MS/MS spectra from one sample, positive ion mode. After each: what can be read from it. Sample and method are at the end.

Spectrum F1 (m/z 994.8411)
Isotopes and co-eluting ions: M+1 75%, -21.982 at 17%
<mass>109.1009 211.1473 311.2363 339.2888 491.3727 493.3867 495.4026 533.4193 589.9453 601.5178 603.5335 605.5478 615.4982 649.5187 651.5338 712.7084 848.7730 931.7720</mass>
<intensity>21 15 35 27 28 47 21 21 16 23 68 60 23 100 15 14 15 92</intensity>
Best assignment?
By mass alone: 109.1009 C8H13+. Eluted at 638 s. CE 35.

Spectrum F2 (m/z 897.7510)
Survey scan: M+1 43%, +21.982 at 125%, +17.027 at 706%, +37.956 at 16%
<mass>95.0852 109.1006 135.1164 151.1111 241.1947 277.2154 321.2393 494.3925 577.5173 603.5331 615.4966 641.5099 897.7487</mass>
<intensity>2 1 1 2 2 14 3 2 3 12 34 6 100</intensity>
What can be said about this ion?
Ion formula probably C55H102NaO7+. Eluted at 648 s. CE 35.
Assigned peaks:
- 95.0852 = C7H11+
- 109.1006 = C8H13+
- 135.1164 = C10H15+
- 151.1111 = C10H15O+
- 241.1947 = C18H25+
- 277.2154 = C18H29O2+
- 321.2393 = C18H34NaO3+
- 577.5173 = C37H69O4+
- 603.5331 = C39H71O4+
- 615.4966 = C39H67O5+
- 641.5099 = C39H70NaO5+
- 897.7487 = C55H102NaO7+ (precursor)

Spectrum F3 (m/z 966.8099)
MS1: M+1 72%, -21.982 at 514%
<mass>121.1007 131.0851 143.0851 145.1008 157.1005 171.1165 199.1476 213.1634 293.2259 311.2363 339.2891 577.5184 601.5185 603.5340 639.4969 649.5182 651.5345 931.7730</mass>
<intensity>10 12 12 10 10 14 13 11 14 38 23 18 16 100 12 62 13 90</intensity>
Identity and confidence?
Ion formula probably C59H109NNaO7+. This ion alone may not settle the call. (p = 0.90). Eluted at 642 s. CE 35.
Assigned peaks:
- 121.1007 = C9H13+
- 131.0851 = C10H11+
- 143.0851 = C11H11+
- 145.1008 = C11H13+
- 157.1005 = C12H13+
- 171.1165 = C13H15+
- 199.1476 = C15H19+
- 213.1634 = C16H21+
- 293.2259 = C22H29+
- 311.2363 = C22H31O+
- 339.2891 = C21H39O3+
- 577.5184 = C37H69O4+
- 601.5185 = C39H69O4+
- 603.5340 = C39H71O4+

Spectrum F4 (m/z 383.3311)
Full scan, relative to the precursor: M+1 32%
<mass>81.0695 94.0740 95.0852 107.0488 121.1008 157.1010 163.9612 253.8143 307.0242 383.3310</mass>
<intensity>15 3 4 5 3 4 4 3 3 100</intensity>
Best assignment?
Ion C27H43O+, likely [M+H]+ of C27H42O; structure open. (p = 0.82). Eluted at 648 s. CE 35.
Possible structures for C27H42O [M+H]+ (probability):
- 3,5-cholestadien-7-one, CC(C)CCCC(C)C1CCC2C3C(=O)C=C4C=CCCC4(C)C3CCC12C 0.16
- CC(C)CCCC(C)C1CCC2C3=CC(=O)C45CC4CCC5(C)C3CCC21C 0.08
- CC(C)CCCC(C)C1CCC2C3=CC=C4CC(=O)CCC4(C)C3CCC21C 0.07
- CC(C)CCCC(C)C1CCC2C3=CC(=O)C4CC=CCC4(C)C3CCC21C 0.05
- CC(C)CCCC(C)C1CCC2C3C(C=O)=C4C=CCCC4(C)C3CCC12C 0.04
- not listed 0.60
Assigned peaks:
- 81.0695 = C6H9+
- 95.0852 = C7H11+
- 107.0488 = C7H7O+
- 121.1008 = C9H13+
- 157.1010 = C12H13+
- 383.3310 = C27H43O+ (precursor)

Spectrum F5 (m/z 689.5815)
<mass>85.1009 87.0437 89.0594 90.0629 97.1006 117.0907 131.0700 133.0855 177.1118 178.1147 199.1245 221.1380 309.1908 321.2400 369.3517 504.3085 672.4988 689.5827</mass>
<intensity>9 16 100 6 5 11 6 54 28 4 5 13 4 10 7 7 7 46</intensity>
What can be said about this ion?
By mass alone: 131.0700 C6H11O3+, 117.0907 C6H13O2+, 97.1006 C7H13+, 89.0594 C4H9O2+, 87.0437 C4H7O2+, 85.1009 C6H13+. The spectrum may be mixed. Eluted at 649 s. CE 35.

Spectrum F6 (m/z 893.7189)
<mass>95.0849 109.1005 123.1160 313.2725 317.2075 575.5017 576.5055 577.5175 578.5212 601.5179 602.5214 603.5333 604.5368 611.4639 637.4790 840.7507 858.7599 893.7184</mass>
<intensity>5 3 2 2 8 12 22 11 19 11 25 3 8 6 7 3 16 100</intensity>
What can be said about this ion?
Ion formula probably C55H98NaO7+. The spectrum may be mixed. Eluted at 645 s. CE 35.
Assigned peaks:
- 95.0849 = C7H11+
- 109.1005 = C8H13+
- 123.1160 = C9H15+
- 313.2725 = C19H37O3+
- 317.2075 = C18H30NaO3+
- 575.5017 = C37H67O4+
- 577.5175 = C37H69O4+
- 601.5179 = C39H69O4+
- 603.5333 = C39H71O4+
- 637.4790 = C39H66NaO5+
- 893.7184 = C55H98NaO7+ (precursor)

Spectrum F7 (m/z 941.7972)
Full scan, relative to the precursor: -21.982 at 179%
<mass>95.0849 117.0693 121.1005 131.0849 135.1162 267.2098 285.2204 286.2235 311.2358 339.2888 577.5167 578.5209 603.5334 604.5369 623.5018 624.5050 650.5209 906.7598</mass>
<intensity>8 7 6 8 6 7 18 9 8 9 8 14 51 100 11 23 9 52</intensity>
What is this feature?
Ion formula probably C59H106NO7+. The selected precursor is its M+1 isotope peak. Eluted at 641 s. CE 35.

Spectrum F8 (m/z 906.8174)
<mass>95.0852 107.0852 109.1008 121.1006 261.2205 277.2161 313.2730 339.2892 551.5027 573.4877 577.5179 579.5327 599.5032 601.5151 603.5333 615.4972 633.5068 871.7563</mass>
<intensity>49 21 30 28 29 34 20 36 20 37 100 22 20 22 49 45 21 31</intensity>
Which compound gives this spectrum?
By mass alone: 121.1006 C9H13+, 109.1008 C8H13+, 107.0852 C8H11+, 95.0852 C7H11+. The spectrum may be mixed. Eluted at 639 s. CE 35.

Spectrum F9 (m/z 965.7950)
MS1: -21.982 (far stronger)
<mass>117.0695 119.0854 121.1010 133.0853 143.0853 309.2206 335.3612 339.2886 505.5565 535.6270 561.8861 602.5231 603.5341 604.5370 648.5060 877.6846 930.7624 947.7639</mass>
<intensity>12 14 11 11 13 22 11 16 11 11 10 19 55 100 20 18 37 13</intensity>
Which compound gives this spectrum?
By mass alone: 143.0853 C11H11+, 121.1010 C9H13+, 119.0854 C9H11+, 117.0695 C9H9+. Eluted at 640 s. CE 35.

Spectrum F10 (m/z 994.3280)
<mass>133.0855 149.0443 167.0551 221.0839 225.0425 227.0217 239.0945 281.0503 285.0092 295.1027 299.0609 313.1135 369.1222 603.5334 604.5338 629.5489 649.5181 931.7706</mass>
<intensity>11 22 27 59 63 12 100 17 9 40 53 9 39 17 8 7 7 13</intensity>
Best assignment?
By mass alone: 149.0443 C5H9O5+. The spectrum may be mixed. Eluted at 644 s. CE 35.

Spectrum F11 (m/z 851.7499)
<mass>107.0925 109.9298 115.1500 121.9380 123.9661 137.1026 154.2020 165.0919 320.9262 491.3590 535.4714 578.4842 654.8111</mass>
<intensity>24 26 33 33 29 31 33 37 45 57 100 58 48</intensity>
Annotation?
Ion formula probably C52H100NO7+. The selected precursor is its M+1 isotope peak. Eluted at 645 s. CE 35.

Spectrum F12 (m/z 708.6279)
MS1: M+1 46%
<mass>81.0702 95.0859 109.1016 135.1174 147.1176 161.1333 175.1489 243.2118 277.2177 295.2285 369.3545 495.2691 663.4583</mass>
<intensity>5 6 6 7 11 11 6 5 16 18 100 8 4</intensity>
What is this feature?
Ion C47H82NO3+, likely [M+NH4]+ of C47H78O3; structure open. Eluted at 638 s. CE 35.

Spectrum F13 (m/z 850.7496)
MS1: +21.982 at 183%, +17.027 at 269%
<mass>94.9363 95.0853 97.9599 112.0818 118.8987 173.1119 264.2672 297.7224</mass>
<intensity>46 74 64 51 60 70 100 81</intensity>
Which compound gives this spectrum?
A weak lead: HexCer 46:1;O2, C52H101NO8, [M+H-H2O]+. Some main peaks are unassigned, so the spectrum may be mixed. Eluted at 649 s. CE 35.

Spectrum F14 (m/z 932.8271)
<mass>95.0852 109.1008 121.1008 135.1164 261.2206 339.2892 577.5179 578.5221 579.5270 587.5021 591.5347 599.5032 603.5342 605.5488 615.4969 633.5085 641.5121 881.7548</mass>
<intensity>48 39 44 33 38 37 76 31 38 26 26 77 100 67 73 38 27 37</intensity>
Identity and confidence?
By mass alone: 135.1164 C10H15+, 121.1008 C9H13+, 109.1008 C8H13+, 95.0852 C7H11+. Eluted at 640 s. CE 35.

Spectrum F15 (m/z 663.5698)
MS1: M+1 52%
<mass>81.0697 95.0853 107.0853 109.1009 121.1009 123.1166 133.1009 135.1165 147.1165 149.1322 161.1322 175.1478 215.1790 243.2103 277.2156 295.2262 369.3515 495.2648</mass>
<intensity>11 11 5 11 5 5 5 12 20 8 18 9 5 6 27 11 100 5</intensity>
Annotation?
Ion C45H75O3+, likely [M+H]+ of C45H74O3; structure open. Class: Steroids and steroid derivatives. (p = 0.92). Eluted at 637 s. CE 35.
Possible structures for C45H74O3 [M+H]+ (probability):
- CCCCCCCc1ccc(CCCCCCC(=O)OC2CCC3(C)C(=CCC4C3CCC3(C)C(C(C)CCCC(C)C)CCC43)C2)o1 0.10
- CCCCCc1ccc(CCCCCCCCC(=O)OC2CCC3(C)C(=CCC4C3CCC3(C)C(C(C)CCCC(C)C)CCC43)C2)o1 0.05
- CCCCCc1oc(CCCCCCC(=O)OC2CCC3(C)C(=CCC4C3CCC3(C)C(C(C)CCCC(C)C)CCC43)C2)c(C)c1C 0.04
- not listed 0.81
Assigned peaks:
- 81.0697 = C6H9+
- 95.0853 = C7H11+
- 107.0853 = C8H11+
- 109.1009 = C8H13+
- 121.1009 = C9H13+
- 123.1166 = C9H15+
- 135.1165 = C10H15+
- 147.1165 = C11H15+
- 149.1322 = C11H17+
- 161.1322 = C12H17+
- 175.1478 = C13H19+
- 215.1790 = C16H23+
- 243.2103 = C18H27+
- 277.2156 = C18H29O2+
- 295.2262 = C18H31O3+
- 369.3515 = C27H45+

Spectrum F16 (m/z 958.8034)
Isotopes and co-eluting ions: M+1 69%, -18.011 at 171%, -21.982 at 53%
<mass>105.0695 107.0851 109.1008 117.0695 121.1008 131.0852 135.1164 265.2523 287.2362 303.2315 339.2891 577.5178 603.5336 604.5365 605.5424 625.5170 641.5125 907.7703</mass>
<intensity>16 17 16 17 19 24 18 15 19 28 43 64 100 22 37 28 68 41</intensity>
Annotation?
Ion formula probably C59H108NO8+. Eluted at 639 s. CE 35.
Assigned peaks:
- 105.0695 = C8H9+
- 107.0851 = C8H11+
- 109.1008 = C8H13+
- 117.0695 = C9H9+
- 121.1008 = C9H13+
- 131.0852 = C10H11+
- 135.1164 = C10H15+
- 265.2523 = C18H33O+
- 287.2362 = C20H31O+
- 303.2315 = C20H31O2+
- 339.2891 = C21H39O3+
- 577.5178 = C37H69O4+
- 603.5336 = C39H71O4+
- 625.5170 = C41H69O4+
- 641.5125 = C41H69O5+

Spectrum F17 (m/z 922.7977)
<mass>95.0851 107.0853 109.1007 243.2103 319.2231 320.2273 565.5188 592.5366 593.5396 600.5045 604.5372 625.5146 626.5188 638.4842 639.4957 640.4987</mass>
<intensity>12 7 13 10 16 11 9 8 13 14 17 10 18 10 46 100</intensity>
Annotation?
Ion formula probably C56H106NO8+. The selected precursor is its M+2 isotope peak. The spectrum may be mixed. Eluted at 639 s. CE 35.

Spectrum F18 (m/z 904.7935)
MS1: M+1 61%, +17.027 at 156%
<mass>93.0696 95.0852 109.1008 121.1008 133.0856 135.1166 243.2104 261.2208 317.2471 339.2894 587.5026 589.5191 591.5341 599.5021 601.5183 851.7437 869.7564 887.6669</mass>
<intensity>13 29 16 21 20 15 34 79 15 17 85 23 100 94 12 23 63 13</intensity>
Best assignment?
Ion formula probably C56H106NO7+. Eluted at 645 s. CE 35.
Assigned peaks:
- 93.0696 = C7H9+
- 95.0852 = C7H11+
- 109.1008 = C8H13+
- 121.1008 = C9H13+
- 135.1166 = C10H15+
- 243.2104 = C18H27+
- 261.2208 = C18H29O+
- 317.2471 = C21H33O2+
- 339.2894 = C21H39O3+
- 587.5026 = C38H67O4+
- 589.5191 = C38H69O4+
- 591.5341 = C38H71O4+
- 601.5183 = C39H69O4+
- 851.7437 = C56H99O5+ (2 H2O + NH3 lost)
- 869.7564 = C56H101O6+ (H2O + NH3 lost)

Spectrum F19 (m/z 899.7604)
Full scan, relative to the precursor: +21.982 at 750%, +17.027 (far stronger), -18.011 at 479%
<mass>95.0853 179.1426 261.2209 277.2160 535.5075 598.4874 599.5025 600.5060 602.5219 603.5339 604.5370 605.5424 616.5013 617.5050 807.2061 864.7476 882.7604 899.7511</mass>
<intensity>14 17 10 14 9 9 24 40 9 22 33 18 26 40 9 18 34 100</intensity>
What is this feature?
By mass alone: 95.0853 C7H11+. Eluted at 642 s. CE 35.

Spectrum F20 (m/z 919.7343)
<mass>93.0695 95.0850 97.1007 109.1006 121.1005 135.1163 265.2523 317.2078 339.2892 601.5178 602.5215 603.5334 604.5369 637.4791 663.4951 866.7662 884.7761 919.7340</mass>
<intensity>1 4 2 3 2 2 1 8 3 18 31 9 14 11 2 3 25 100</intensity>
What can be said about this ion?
Ion formula probably C57H100NaO7+. The spectrum may be mixed. Eluted at 647 s. CE 35.
Assigned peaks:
- 93.0695 = C7H9+
- 95.0850 = C7H11+
- 97.1007 = C7H13+
- 109.1006 = C8H13+
- 121.1005 = C9H13+
- 135.1163 = C10H15+
- 265.2523 = C18H33O+
- 317.2078 = C18H30NaO3+
- 339.2892 = C21H39O3+
- 601.5178 = C39H69O4+
- 603.5334 = C39H71O4+
- 663.4951 = C41H68NaO5+
- 919.7340 = C57H100NaO7+ (precursor)

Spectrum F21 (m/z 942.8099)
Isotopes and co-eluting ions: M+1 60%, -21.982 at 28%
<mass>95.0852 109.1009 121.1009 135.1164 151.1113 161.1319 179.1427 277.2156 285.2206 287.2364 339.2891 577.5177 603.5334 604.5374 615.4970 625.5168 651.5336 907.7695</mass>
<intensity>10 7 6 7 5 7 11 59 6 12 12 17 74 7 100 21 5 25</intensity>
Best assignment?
Ion formula probably C59H108NO7+. Eluted at 644 s. CE 35.
Assigned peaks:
- 95.0852 = C7H11+
- 109.1009 = C8H13+
- 121.1009 = C9H13+
- 135.1164 = C10H15+
- 151.1113 = C10H15O+
- 161.1319 = C12H17+
- 179.1427 = C12H19O+
- 277.2156 = C18H29O2+
- 285.2206 = C20H29O+
- 287.2364 = C20H31O+
- 339.2891 = C21H39O3+
- 577.5177 = C37H69O4+
- 603.5334 = C39H71O4+
- 615.4970 = C39H67O5+
- 625.5168 = C41H69O4+
- 907.7695 = C59H103O6+ (H2O + NH3 lost)

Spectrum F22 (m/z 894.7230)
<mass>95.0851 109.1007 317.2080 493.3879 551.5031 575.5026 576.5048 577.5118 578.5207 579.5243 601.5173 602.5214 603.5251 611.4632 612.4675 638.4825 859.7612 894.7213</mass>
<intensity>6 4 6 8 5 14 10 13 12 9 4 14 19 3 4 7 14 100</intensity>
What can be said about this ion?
By mass alone: 109.1007 C8H13+, 95.0851 C7H11+. The spectrum may be mixed. Eluted at 648 s. CE 35.

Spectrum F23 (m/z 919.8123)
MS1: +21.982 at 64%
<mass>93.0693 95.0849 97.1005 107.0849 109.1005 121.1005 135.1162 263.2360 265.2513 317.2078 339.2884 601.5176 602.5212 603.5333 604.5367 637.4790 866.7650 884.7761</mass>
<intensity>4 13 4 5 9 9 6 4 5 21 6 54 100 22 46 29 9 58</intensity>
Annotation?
The ion is C57H108NO7+. The selected precursor is its M+1 isotope peak. Eluted at 646 s. CE 35.

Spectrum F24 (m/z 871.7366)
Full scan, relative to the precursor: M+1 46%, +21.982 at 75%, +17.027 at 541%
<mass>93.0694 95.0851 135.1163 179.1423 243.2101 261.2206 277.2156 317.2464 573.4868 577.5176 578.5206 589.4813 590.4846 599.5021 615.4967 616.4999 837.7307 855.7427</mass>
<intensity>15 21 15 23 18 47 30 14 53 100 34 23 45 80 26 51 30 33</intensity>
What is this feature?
Ion C55H99O7+, likely [M+H]+ of C55H98O7; structure open. Class: Glycerolipids. This scan alone may not settle the call. (p = 0.83). Eluted at 638 s. CE 35.
Assigned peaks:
- 93.0694 = C7H9+
- 95.0851 = C7H11+
- 135.1163 = C10H15+
- 179.1423 = C12H19O+
- 243.2101 = C18H27+
- 261.2206 = C18H29O+
- 277.2156 = C18H29O2+
- 317.2464 = C21H33O2+
- 573.4868 = C37H65O4+
- 577.5176 = C37H69O4+
- 589.4813 = C37H65O5+
- 599.5021 = C39H67O4+
- 615.4967 = C39H67O5+

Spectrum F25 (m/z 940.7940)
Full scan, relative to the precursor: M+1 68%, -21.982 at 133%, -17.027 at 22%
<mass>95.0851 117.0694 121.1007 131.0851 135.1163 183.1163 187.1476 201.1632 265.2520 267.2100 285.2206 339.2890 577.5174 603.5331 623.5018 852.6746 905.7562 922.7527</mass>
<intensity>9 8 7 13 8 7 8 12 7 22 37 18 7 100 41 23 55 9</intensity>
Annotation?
Ion formula probably C57H107NNaO7+. This ion alone may not settle the call. (p = 0.89). Eluted at 648 s. CE 35.
Assigned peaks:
- 95.0851 = C7H11+
- 117.0694 = C9H9+
- 121.1007 = C9H13+
- 131.0851 = C10H11+
- 135.1163 = C10H15+
- 183.1163 = C14H15+
- 187.1476 = C14H19+
- 201.1632 = C15H21+
- 265.2520 = C18H33O+
- 267.2100 = C20H27+
- 285.2206 = C20H29O+
- 339.2890 = C21H39O3+
- 577.5174 = C37H69O4+
- 603.5331 = C39H71O4+

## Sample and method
Species: Homo sapiens
Acquired on: Obitrap ID-X Tribrid
Study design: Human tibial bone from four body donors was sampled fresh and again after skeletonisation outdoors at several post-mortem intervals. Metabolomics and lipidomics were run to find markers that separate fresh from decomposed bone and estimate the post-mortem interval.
Decomposition stage: Fresh
Clinical group: deceased body donor
Material: tibial bone
Method: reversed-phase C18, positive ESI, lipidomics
Time: 2-10 days (fresh, pre-placement)
Data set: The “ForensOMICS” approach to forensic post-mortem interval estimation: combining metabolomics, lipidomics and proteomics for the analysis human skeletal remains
